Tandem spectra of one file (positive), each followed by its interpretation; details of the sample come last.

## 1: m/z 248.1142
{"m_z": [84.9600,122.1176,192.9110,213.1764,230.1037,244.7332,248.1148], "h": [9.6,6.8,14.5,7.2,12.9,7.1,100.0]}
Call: Tentative composition C11H14N5O2+. A better scan would help confirm this. RT 45 s.

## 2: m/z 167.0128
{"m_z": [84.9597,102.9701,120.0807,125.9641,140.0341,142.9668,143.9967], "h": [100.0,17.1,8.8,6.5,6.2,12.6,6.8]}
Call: Reads as inorganic or metal-containing ion. (p = 0.80). RT 47 s.

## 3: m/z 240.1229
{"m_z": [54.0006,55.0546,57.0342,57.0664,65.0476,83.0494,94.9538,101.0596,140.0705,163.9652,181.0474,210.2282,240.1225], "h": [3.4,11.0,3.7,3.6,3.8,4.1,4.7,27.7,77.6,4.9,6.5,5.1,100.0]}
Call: Likely formula C12H17NO4 ([M+H]+, ion C12H18NO4+). A better scan would help confirm this. (p = 0.70). RT 61 s.

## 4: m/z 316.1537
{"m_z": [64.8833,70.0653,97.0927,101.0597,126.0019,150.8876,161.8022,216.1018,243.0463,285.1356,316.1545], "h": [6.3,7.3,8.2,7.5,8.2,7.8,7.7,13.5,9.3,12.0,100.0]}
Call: Tentative composition C18H22NO4+. RT 76 s.

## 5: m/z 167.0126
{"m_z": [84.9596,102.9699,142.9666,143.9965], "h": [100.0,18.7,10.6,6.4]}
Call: Reads as inorganic or metal-containing ion. (p = 0.80). RT 94 s.

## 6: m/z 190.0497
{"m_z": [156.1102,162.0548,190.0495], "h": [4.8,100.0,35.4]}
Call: Likely formula C10H7NO3 ([M+H]+, ion C10H8NO3+). A better scan would help confirm this. (p = 0.80). RT 96 s.
Possible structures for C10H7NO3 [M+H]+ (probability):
  Kynurenic acid, O=C(O)c1cc(=O)c2ccccc2[nH]1 0.37
  (8-hydroxyquinolin-2-yl) formate, O=COc1ccc2cccc(O)c2n1 0.07
  none of these 0.56

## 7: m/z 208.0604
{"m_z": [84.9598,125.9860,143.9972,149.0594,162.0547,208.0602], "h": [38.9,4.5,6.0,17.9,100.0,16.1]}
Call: Likely formula C10H9NO4 ([M+H]+, ion C10H10NO4+). (p = 0.89). RT 119 s.

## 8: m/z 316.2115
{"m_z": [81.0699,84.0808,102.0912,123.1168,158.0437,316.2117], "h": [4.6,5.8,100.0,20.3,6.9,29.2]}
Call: Likely formula C16H29NO5 ([M+H]+, ion C16H30NO5+). (p = 0.89). RT 123 s.
Possible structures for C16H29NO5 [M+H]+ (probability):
  COC(=O)CCC(=O)OCCN1C(C)(C)CC(O)CC1(C)C 0.11
  CC1(C)CC(OC(=O)CCCC(=O)O)CC(C)(C)N1CCO (in silico) 0.03
  COC(=O)CCC(=O)OC1CC(C)(C)N(CCO)C(C)(C)C1 (in silico) 0.03
  none of these 0.83

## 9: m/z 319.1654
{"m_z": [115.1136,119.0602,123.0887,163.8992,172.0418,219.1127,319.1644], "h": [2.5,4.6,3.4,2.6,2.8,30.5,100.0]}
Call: Tentative composition C17H23N2O4+. A better scan would help confirm this. (p = 0.70). RT 133 s.

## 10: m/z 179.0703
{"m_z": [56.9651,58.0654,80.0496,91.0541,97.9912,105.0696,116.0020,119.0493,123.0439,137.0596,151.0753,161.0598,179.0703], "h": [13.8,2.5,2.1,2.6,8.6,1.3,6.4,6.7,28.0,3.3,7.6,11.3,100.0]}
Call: Likely formula C10H10O3 ([M+H]+, ion C10H11O3+). (p = 0.76). RT 133 s.
Possible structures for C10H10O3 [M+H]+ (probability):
  5,6-dihydroxy-2-methyl-2,3-dihydroinden-1-one, CC1Cc2cc(O)c(O)cc2C1=O 0.09
  Coniferyl aldehyde, COc1cc(C=CC=O)ccc1O 0.05
  none of these 0.86

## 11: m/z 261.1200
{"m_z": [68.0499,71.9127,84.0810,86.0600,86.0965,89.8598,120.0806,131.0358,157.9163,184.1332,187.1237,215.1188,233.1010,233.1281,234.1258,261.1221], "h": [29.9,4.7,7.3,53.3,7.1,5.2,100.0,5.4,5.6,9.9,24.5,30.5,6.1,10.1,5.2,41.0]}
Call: Likely formula C14H16N2O3 ([M+H]+, ion C14H17N2O3+). (p = 0.76). RT 134 s.

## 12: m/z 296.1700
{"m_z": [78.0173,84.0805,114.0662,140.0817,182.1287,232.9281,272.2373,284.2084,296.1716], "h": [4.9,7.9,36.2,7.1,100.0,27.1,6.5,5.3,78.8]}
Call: Low-mass fragments fit 140.0817 C6H10N3O+, 84.0805 C5H10N+. RT 137 s.

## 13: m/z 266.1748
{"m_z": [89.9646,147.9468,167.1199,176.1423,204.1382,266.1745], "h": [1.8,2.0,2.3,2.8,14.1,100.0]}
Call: Likely formula C15H23NO3 ([M+H]+, ion C15H24NO3+). (p = 0.87). RT 140 s.

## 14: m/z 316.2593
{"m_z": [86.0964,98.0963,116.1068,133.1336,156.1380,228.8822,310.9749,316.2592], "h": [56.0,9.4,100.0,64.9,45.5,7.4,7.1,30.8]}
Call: Formula candidates: C16H34N3O3+ (score 0.71, explains 87%). The first would be C16H33N3O3 as [M+H]+. Low-mass fragments fit 133.1336 C6H17N2O+, 116.1068 C6H14NO+, 86.0964 C5H12N+. Often a marker: 86.0964 (leucine or isoleucine immonium); isomers are possible. RT 140 s.

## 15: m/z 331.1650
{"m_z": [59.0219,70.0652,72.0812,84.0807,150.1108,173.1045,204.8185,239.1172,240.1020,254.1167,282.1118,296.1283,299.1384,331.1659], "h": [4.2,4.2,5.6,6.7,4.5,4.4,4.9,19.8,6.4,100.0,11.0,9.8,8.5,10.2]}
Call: Tentative composition C18H23N2O4+. (p = 0.62). RT 144 s.

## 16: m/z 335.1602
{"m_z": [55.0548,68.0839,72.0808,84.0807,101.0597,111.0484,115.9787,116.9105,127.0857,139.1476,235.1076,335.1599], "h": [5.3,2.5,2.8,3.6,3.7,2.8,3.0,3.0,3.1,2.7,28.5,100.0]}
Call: Tentative composition C17H23N2O5+. (p = 0.54). RT 144 s.

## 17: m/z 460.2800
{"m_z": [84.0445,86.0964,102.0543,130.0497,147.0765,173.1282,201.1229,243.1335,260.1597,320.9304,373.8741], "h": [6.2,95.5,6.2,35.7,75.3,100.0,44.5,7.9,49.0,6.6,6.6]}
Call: Formula candidates: C25H38N3O5+ (score 0.46, explains 92%). Low-mass fragments fit 147.0765 C5H11N2O3+, 130.0497 C5H8NO3+, 86.0964 C5H12N+. Often a marker: 86.0964 (leucine or isoleucine immonium); isomers are possible. RT 146 s.

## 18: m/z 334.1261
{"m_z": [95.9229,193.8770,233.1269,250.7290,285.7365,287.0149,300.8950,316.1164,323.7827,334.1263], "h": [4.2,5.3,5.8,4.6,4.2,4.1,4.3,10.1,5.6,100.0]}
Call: Tentative composition C15H21NNaO6+. A better scan would help confirm this. RT 153 s.

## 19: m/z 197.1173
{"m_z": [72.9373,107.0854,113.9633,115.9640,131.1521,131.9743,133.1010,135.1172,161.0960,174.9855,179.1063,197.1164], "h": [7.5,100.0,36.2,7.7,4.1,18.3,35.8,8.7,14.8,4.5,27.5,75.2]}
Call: [M+H]+ of C11H16O3, probably Loliolide, CC1(C)CC(O)CC2(C)OC(=O)C=C12. Likely class: Benzofurans. (p = 0.89). RT 157 s.
Possible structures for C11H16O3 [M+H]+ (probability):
  Loliolide, CC1(C)CC(O)CC2(C)OC(=O)C=C12 0.89
  none of these 0.11

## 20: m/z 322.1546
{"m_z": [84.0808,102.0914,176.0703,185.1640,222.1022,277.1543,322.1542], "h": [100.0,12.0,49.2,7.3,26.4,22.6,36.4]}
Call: Formula candidates: C19H20N3O2+ (score 0.84, explains 69%). The first would be C19H19N3O2 as [M+H]+. Low-mass fragments fit 102.0914 C5H12NO+, 84.0808 C5H10N+. Often a marker: 84.0808 (lysine or pipecolate immonium); isomers are possible. RT 159 s.

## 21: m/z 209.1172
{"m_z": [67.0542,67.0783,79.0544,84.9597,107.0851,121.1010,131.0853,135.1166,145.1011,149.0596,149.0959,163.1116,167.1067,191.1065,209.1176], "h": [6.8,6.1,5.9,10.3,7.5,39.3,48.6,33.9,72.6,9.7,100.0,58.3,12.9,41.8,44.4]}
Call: Tentatively 12-hydroxyjasmonic acid, O=C(O)CC1CCC(=O)C1CC=CCCO or a related isomer (C12H18O4, [M+H-H2O]+). (p = 0.61). RT 160 s.
Possible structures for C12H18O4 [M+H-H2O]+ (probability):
  12-hydroxyjasmonic acid, O=C(O)CC1CCC(=O)C1CC=CCCO 0.22
  4'-hydroxyjasmonic acid, CC(O)C=CCC1C(=O)CCC1CC(=O)O 0.06
  none of these 0.72

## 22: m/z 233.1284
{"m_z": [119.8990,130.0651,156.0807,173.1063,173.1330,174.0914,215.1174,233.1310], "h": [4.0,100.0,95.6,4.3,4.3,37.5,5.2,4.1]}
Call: Tentatively N-acetyl-l-tryptophanol, CC(=O)NC(CO)Cc1c[nH]c2ccccc12 (C13H16N2O2, [M+H]+). A better scan would help confirm this. (p = 0.57). RT 165 s.
Possible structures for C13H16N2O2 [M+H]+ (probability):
  N-acetyl-l-tryptophanol, CC(=O)NC(CO)Cc1c[nH]c2ccccc12 0.57
  none of these 0.43

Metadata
Sample origin: Rattus norvegicus
Mass spectrometer: Q Exactive
Preparation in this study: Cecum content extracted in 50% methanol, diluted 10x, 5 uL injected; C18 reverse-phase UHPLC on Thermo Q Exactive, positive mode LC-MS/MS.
Material: cecum
Method: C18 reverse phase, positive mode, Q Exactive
Setting: site MI
Extract: 50% MeOH
Study: CMI - SEED - Cecum Metabolomics
Accession: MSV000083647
